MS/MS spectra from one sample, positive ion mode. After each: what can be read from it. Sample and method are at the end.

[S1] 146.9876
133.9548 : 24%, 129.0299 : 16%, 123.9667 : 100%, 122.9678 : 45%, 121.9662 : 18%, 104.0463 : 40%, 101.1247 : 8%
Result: Likely inorganic or metal-containing ion. (p = 0.80). Eluted at 3.6 min.

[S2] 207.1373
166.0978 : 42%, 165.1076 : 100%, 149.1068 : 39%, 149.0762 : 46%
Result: Tentative composition C13H19O2+. Eluted at 3.6 min.

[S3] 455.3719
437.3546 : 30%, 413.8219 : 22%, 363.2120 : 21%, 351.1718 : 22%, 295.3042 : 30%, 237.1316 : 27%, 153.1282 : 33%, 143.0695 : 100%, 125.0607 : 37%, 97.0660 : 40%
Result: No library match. Formula: undetermined. Small ions: 153.1282 C10H17O+, 125.0607 C7H9O2+. Eluted at 3.6 min.

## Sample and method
Acquired on: maXis
Run type: blank
Title: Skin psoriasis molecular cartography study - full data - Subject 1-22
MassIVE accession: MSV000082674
